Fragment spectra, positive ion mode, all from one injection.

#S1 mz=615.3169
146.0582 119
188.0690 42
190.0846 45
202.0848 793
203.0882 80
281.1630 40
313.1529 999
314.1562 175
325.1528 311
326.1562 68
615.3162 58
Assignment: Likely Urobilinogen, CCC1=C(C)C(Cc2[nH]c(Cc3[nH]c(CC4NC(=O)C(C)=C4CC)c(C)c3CCC(=O)O)c(CCC(=O)O)c2C)NC1=O (C33H44N4O6, [M+Na]+). Class: Tetrapyrroles and derivatives. Confidence 0.73. It comes off at 275 s.
Candidates for C33H44N4O6 [M+Na]+, with the chance of each: Urobilinogen, CCC1=C(C)C(Cc2[nH]c(Cc3[nH]c(CC4NC(=O)C(C)=C4CC)c(C)c3CCC(=O)O)c(CCC(=O)O)c2C)NC1=O (73%); CCC1=C(C)C(Cc2[nH]c(Cc3[nH]c(CC4NC(=O)C(CC)=C4C)c(C)c3CCC(=O)O)c(CCC(=O)O)c2C)NC1=O (8%); none of these (19%)
Peak formulas, by exact mass: 146.0582 C7H9NNaO+; 188.0690 C9H11NNaO2+; 190.0846 C9H13NNaO2+; 202.0848 C10H13NNaO2+; 281.1630 C16H22N2NaO+; 615.3162 C33H44N4NaO6+ (precursor)

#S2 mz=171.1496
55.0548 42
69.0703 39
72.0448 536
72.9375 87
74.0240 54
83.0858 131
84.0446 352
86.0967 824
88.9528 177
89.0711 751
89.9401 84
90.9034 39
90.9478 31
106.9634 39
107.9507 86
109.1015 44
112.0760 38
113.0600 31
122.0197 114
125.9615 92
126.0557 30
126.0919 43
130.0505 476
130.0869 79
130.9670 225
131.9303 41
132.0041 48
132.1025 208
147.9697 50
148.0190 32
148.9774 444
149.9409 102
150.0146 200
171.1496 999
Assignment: Ion C9H19N2O+, likely [M+H]+ of C9H18N2O; structure open. This scan alone may not settle the call. Confidence 0.89. It comes off at 276 s.
Peak formulas, by exact mass: 55.0548 C4H7+; 69.0703 C5H9+; 72.0448 C3H6NO+ (loss of C6H13N); 83.0858 C6H11+ (loss of C3H8N2O); 84.0446 C4H6NO+ (loss of C5H13N); 86.0967 C5H12N+ (loss of C4H7NO); 89.0711 C3H9N2O+ (loss of C6H10); 109.1015 C8H13+ (loss of CH6N2O); 112.0760 C6H10NO+ (loss of C3H9N); 126.0919 C7H12NO+ (loss of C2H7N); 171.1496 C9H19N2O+ (precursor)

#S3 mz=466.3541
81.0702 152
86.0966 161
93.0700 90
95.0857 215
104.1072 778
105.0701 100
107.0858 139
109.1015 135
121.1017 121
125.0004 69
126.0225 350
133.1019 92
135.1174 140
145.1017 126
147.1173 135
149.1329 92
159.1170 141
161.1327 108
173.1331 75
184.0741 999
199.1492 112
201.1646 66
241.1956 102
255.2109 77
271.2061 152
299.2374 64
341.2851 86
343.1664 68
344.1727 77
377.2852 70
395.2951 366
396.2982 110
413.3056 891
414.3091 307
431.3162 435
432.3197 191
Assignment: Precursor loses H2O + NH3 to 431.3162. By mass alone: 173.1331 C13H17+, 161.1327 C12H17+, 159.1170 C12H15+, 149.1329 C11H17+, 147.1173 C11H15+, 145.1017 C11H13+, 135.1174 C10H15+, 133.1019 C10H13+, 121.1017 C9H13+, 109.1015 C8H13+, 107.0858 C8H11+, 105.0701 C8H9+, 104.1072 C5H14NO+, 95.0857 C7H11+, 93.0700 C7H9+, 86.0966 C5H12N+, 81.0702 C6H9+. Formula: undetermined. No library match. It comes off at 277 s.

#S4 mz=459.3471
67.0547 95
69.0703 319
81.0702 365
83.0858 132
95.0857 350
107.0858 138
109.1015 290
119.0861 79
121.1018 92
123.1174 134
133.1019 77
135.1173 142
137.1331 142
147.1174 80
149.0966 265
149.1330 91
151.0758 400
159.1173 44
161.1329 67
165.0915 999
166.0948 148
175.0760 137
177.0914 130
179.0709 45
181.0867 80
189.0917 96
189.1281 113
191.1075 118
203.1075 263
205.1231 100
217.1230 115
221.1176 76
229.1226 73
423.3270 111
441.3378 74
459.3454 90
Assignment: Ion formula C29H47O4+; adduct and structure open. Class: Prenol lipids. This scan alone may not settle the call. Confidence 0.95. It comes off at 280 s.
Candidates for C29H46O4 [M+H]+, with the chance of each: CC(=CCCC(C)(O)CCC1=C(C)C(=O)C(C)=C(C)C1=O)CCC=C(C)CCCC(C)(C)O (10%); Cc1c(C)c2c(c(C)c1O)C=CC(C)(CCCC(C)CCCC(C)CCCC(C)C(=O)O)O2 (in silico) (7%); none of these (83%)
Peak formulas, by exact mass: 67.0547 C5H7+; 69.0703 C5H9+; 81.0702 C6H9+; 83.0858 C6H11+; 95.0857 C7H11+; 107.0858 C8H11+; 109.1015 C8H13+; 119.0861 C9H11+; 121.1018 C9H13+; 123.1174 C9H15+; 133.1019 C10H13+; 135.1173 C10H15+; 137.1331 C10H17+; 147.1174 C11H15+; 149.0966 C10H13O+; 149.1330 C11H17+; 151.0758 C9H11O2+; 159.1173 C12H15+; 161.1329 C12H17+; 165.0915 C10H13O2+; 175.0760 C11H11O2+; 177.0914 C11H13O2+; 179.0709 C10H11O3+; 181.0867 C10H13O3+; 189.0917 C12H13O2+; 189.1281 C13H17O+; 191.1075 C12H15O2+; 203.1075 C13H15O2+; 205.1231 C13H17O2+; 217.1230 C14H17O2+; 221.1176 C13H17O3+; 229.1226 C15H17O2+; 423.3270 C29H43O2+ (loss of 2 H2O); 441.3378 C29H45O3+ (loss of H2O); 459.3454 C29H47O4+ (precursor)

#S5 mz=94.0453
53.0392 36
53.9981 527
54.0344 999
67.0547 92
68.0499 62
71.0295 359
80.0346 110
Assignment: Formula: undetermined. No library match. It comes off at 277 s.

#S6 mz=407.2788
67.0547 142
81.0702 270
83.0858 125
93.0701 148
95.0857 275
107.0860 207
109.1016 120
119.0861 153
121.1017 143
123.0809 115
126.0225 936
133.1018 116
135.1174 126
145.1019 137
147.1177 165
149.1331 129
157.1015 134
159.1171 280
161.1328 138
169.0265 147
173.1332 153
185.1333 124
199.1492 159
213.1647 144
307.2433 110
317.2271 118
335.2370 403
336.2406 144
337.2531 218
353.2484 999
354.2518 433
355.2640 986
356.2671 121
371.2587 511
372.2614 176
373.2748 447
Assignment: Ion C24H39O5+, likely [M+H]+ of C24H38O5; structure open. Class: Steroids and steroid derivatives. Confidence 0.85. It comes off at 278 s.
Candidates for C24H38O5 [M+H]+, with the chance of each: 3-Dehydrocholic acid, CC(CCC(=O)O)C1CCC2C3C(O)CC4CC(=O)CCC4(C)C3CC(O)C12C (18%); 6alpha,7alpha-Dihydroxy-3-oxo-5beta-cholan-24-oic Acid, CC(CCC(=O)O)C1CCC2C3C(O)C(O)C4CC(=O)CCC4(C)C3CCC12C (8%); CC(CCC(=O)O)C1CCC2C3C(O)CC4CC(O)CCC4(C)C3C(=O)CC12C (4%); CC(CCC(=O)O)C1CC(=O)C2C3CCC4CC(O)CCC4(C)C3CC(O)C12C (3%); none of these (67%)
Peak formulas, by exact mass: 67.0547 C5H7+; 81.0702 C6H9+; 83.0858 C6H11+; 93.0701 C7H9+; 95.0857 C7H11+; 107.0860 C8H11+; 109.1016 C8H13+; 119.0861 C9H11+; 121.1017 C9H13+; 123.0809 C8H11O+; 133.1018 C10H13+; 135.1174 C10H15+; 145.1019 C11H13+; 147.1177 C11H15+; 149.1331 C11H17+; 157.1015 C12H13+; 159.1171 C12H15+; 161.1328 C12H17+; 173.1332 C13H17+; 185.1333 C14H17+; 199.1492 C15H19+; 213.1647 C16H21+; 307.2433 C23H31+; 317.2271 C24H29+ (loss of H10O5); 335.2370 C24H31O+ (loss of H8O4); 353.2484 C24H33O2+ (loss of 3 H2O); 371.2587 C24H35O3+ (loss of 2 H2O)

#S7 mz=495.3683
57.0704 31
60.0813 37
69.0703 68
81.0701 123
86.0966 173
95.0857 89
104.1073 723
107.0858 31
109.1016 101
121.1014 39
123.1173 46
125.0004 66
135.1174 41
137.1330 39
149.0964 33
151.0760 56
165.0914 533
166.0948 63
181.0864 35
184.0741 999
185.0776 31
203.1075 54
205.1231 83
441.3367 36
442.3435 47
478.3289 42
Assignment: By mass alone: 109.1016 C8H13+, 104.1073 C5H14NO+, 95.0857 C7H11+, 86.0966 C5H12N+, 81.0701 C6H9+, 69.0703 C5H9+. Formula: undetermined. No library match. It comes off at 279 s.

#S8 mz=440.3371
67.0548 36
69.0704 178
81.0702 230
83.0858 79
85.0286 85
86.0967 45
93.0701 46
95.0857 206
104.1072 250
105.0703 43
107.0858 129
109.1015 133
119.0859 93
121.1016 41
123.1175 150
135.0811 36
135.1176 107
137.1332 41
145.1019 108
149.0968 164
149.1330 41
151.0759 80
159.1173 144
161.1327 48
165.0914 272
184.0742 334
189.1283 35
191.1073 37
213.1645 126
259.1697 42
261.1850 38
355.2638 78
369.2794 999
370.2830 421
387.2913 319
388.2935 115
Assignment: By mass alone: 159.1173 C12H15+, 149.0968 C10H13O+, 145.1019 C11H13+, 135.1176 C10H15+, 123.1175 C9H15+, 119.0859 C9H11+, 109.1015 C8H13+, 107.0858 C8H11+, 104.1072 C5H14NO+, 95.0857 C7H11+, 85.0286 C4H5O2+, 83.0858 C6H11+, 81.0702 C6H9+, 69.0704 C5H9+. Formula: undetermined. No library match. It comes off at 274 s.

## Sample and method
Sample origin: Mus musculus
Acquired on: Q-Exactive
Material: feces
Title: assorted dataset
